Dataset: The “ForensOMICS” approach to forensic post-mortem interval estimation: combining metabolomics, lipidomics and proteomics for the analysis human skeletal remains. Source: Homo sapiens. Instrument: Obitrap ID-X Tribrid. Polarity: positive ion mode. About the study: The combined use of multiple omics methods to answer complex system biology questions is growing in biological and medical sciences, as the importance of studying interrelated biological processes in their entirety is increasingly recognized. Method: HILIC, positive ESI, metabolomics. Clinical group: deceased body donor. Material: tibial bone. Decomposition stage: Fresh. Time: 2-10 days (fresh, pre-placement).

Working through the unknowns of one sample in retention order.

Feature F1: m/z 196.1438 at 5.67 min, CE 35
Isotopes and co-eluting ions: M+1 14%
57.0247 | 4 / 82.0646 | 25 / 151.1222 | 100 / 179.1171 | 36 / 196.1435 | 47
Ion C10H18N3O+, likely [M+H]+ of C10H17N3O; structure open.
Assigned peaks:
  82.0646 C5H8N+
  151.1222 C9H15N2+ (CH3NO lost)
  179.1171 C10H15N2O+ (NH3 lost)
  196.1435 C10H18N3O+ (precursor)
Ranked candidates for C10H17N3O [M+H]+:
  1-(4-cyanobutyl)pyrrolidine-2-carboxamide, N#CCCCCN1CCCC1C(N)=O (0.12)
  not listed (0.88)

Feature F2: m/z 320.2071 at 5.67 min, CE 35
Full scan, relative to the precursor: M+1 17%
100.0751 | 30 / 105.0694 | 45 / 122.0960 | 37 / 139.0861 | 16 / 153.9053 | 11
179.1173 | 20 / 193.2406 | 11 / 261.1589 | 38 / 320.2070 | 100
Ion C16H26N5O2+, likely [M+H]+ of C16H25N5O2; structure open. Likely class: Carboxylic acids and derivatives.
Assigned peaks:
  100.0751 C5H10NO+
  105.0694 C8H9+
  122.0960 C8H12N+
  139.0861 C7H11N2O+
  179.1173 C10H15N2O+
  261.1589 C15H21N2O2+ (CH5N3 lost)
  320.2070 C16H26N5O2+ (precursor)
Ranked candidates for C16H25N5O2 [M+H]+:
  NC(N)=NCCCCC(=O)NCC(=O)NCCc1ccccc1 (in silico) (0.16)
  not listed (0.84)

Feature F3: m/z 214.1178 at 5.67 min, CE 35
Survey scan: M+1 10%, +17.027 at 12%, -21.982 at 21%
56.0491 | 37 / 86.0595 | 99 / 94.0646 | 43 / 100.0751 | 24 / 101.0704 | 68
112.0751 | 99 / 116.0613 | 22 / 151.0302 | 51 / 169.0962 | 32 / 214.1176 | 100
Ion formula probably C9H16N3O3+. Likely class: Carboxylic acids and derivatives.
Assigned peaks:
  56.0491 C3H6N+
  86.0595 C4H8NO+
  94.0646 C6H8N+
  100.0751 C5H10NO+
  101.0704 C4H9N2O+
  112.0751 C6H10NO+
  169.0962 C8H13N2O2+ (CH3NO lost)
  214.1176 C9H16N3O3+ (precursor)

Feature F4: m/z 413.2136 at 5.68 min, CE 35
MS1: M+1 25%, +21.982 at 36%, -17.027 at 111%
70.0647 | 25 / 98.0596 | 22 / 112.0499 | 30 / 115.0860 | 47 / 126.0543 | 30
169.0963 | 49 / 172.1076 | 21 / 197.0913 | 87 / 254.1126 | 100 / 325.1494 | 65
Ion formula probably C17H29N6O6+.
Assigned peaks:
  70.0647 C4H8N+
  98.0596 C5H8NO+
  112.0499 C4H6N3O+
  115.0860 C5H11N2O+
  126.0543 C6H8NO2+
  169.0963 C8H13N2O2+
  172.1076 C7H14N3O2+
  197.0913 C9H13N2O3+
  254.1126 C11H16N3O4+
  325.1494 C14H21N4O5+ (C3H8N2O lost)
Ranked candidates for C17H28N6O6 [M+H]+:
  CC(NC(=O)C(C)NC(=O)CNC(=O)C(C)NC(=O)C1CCCN1C=O)C(N)=O (in silico) (0.20)
  not listed (0.80)

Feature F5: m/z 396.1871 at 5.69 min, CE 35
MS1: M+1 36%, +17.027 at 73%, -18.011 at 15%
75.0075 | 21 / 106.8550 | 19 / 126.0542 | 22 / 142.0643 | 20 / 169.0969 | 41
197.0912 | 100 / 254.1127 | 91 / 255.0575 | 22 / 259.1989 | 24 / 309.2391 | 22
No confident formula. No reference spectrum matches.

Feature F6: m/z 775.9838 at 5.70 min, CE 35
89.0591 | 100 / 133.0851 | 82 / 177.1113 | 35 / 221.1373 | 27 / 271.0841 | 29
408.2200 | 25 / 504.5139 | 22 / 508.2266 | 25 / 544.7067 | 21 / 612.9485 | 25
No confident formula. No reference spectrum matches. The spectrum may be mixed.

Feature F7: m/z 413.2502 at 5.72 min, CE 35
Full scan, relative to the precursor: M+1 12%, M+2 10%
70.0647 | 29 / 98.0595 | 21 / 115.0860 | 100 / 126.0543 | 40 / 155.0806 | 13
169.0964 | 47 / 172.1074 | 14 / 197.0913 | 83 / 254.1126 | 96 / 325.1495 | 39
No confident formula. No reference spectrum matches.

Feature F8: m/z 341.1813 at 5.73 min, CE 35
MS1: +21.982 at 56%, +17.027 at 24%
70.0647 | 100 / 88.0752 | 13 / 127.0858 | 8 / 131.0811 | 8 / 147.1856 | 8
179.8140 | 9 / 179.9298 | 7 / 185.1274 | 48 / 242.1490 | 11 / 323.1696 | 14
Neutral losses: H2O to 323.1696. Candidate ion formulas, none certain: C15H25N4O5+ (score 0.53, explains 80%). The first would be C15H24N4O5 as [M+H]+. Under C15H25N4O5+: main product ions: 323.1696 C15H23N4O4+, 242.1490 C11H20N3O3+, 185.1274 C9H17N2O2+, 131.0811 C5H11N2O2+, 127.0858 C6H11N2O+, 88.0752 C4H10NO+, 70.0647 C4H8N+. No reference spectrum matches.

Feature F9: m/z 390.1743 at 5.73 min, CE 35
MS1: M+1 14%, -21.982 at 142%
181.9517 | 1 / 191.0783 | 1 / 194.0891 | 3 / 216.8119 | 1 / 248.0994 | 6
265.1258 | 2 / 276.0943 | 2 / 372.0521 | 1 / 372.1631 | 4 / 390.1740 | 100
Ion C16H25N5NaO5+, likely [M+Na]+ of C16H25N5O5; structure open. This ion alone may not settle the call.
Assigned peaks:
  191.0783 C8H12N2NaO2+
  194.0891 C7H13N3NaO2+
  248.0994 C10H15N3NaO3+
  265.1258 C10H18N4NaO3+
  276.0943 C11H15N3NaO4+
  372.1631 C16H23N5NaO4+ (H2O lost)
  390.1740 C16H25N5NaO5+ (precursor)

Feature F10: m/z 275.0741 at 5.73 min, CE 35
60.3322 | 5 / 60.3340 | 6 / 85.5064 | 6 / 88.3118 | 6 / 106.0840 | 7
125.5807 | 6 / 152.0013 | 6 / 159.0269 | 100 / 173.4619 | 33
Tentatively Deoxyinosine, O=c1[nH]cnc2c1ncn2C1CC(O)C(CO)O1 or a related isomer (C10H12N4O4, [M+Na]+).
Assigned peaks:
  159.0269 C5H4N4NaO+
Ranked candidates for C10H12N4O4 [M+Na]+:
  Deoxyinosine, O=c1[nH]cnc2c1ncn2C1CC(O)C(CO)O1 (0.48)
  not listed (0.52)

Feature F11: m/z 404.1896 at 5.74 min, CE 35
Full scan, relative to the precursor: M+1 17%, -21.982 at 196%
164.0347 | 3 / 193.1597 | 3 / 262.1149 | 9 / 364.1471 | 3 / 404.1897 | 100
Ion formula C17H27N5NaO5+; adduct and structure open. This ion alone may not settle the call.

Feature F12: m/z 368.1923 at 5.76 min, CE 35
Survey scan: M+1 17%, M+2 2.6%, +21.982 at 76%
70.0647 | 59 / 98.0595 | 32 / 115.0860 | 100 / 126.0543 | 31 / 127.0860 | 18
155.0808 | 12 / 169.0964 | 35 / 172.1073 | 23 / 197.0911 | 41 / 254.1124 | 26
Ion C16H26N5O5+, likely [M+H]+ of C16H25N5O5; structure open.
Assigned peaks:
  70.0647 C4H8N+
  98.0595 C5H8NO+
  115.0860 C5H11N2O+
  126.0543 C6H8NO2+
  127.0860 C6H11N2O+
  155.0808 C7H11N2O2+
  169.0964 C8H13N2O2+
  172.1073 C7H14N3O2+
  197.0911 C9H13N2O3+
  254.1124 C11H16N3O4+
Ranked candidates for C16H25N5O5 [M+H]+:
  CC(NC(=O)C1CCCN1C=O)C(=O)NCC(=O)N1CCCC1C(N)=O (in silico) (0.20)
  not listed (0.80)

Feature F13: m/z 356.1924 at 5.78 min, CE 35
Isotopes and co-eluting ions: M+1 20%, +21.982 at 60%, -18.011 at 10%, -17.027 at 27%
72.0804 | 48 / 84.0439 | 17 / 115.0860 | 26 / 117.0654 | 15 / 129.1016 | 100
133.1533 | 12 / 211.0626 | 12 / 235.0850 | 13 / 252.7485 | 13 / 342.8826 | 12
Ion formula probably C15H26N5O5+. This scan alone may not settle the call.
Assigned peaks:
  72.0804 C4H10N+
  84.0439 C4H6NO+
  115.0860 C5H11N2O+
  117.0654 C4H9N2O2+
  129.1016 C6H13N2O+
  211.0626 C13H9NO2+•

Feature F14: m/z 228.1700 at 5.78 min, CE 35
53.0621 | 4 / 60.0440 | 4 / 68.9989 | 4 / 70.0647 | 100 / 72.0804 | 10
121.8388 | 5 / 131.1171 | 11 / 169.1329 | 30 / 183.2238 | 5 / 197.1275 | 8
Ion C11H22N3O2+, likely [M+H]+ of C11H21N3O2; structure open. Likely class: Carboxylic acids and derivatives.
Assigned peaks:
  60.0440 C2H6NO+
  70.0647 C4H8N+
  72.0804 C4H10N+
  131.1171 C6H15N2O+ (C5H7NO lost)
  169.1329 C9H17N2O+ (C2H5NO lost)
  197.1275 C10H17N2O2+ (CH5N lost)
Ranked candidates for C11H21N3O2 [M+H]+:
  CNC(=O)C(NC(=O)C1CCCN1)C(C)C (in silico) (0.15)
  not listed (0.85)

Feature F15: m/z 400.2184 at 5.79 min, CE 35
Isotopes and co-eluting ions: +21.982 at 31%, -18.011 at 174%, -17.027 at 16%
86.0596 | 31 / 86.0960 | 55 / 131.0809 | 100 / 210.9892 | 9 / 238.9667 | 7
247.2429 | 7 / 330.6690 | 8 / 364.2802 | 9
No confident formula. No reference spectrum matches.
